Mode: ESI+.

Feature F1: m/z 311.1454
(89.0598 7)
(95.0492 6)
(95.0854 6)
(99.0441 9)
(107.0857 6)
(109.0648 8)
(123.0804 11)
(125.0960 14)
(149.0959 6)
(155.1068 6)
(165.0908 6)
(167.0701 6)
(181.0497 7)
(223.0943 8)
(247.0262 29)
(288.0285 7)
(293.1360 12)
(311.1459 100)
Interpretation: Precursor loses H2O to 293.1360. By mass alone: 107.0857 C8H11+, 95.0854 C7H11+, 89.0598 C4H9O2+. RT 2.0 min.

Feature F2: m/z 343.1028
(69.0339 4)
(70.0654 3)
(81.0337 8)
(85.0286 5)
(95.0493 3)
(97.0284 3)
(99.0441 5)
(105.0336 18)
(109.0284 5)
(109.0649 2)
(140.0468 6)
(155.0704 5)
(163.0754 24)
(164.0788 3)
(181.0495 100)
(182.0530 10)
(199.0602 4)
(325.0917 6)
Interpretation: Tentatively COc1cc(C(=O)OCC2OC(O)C(O)C(O)C2O)cc(OC)c1O or a related isomer (C15H20O10, [M+H-H2O]+). Likely class: Tannins. Confidence 0.54. RT 2.0 min.
Fragment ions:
  81.0337 = C5H5O+
  85.0286 = C4H5O2+
  99.0441 = C5H7O2+
  105.0336 = C7H5O+
  109.0284 = C6H5O2+
  155.0704 = C8H11O3+
  163.0754 = C10H11O2+
  181.0495 = C9H9O4+
  199.0602 = C9H11O5+
  325.0917 = C15H17O8+ loss of H2O
Chance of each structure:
  0.54 COc1cc(C(=O)OCC2OC(O)C(O)C(O)C2O)cc(OC)c1O as [M+H-H2O]+
  0.09 Benzoic acid + 1O, 2MeO, O-Hex, COc1cc(C(=O)OC2OC(CO)C(O)C(O)C2O)cc(OC)c1O as [M+H-H2O]+
  0.03 COc1cc2cc(OC)c1OC1OC(COC2=O)C(O)C(O)C1O as [M+H]+
  0.34 something else

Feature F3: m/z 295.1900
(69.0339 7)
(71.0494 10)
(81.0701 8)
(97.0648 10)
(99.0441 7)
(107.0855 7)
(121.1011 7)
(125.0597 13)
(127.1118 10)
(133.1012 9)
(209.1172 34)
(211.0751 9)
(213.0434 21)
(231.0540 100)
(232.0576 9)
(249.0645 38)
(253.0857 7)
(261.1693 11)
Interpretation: Likely formula C17H26O4 ([M+H]+, ion C17H27O4+). RT 2.0 min.

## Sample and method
Organism or sample type: Homo sapiens
MS platform: Q Exactive
Time: day 4
Material: arm skin swab
Extract: ethanol-water (9:1)
Method: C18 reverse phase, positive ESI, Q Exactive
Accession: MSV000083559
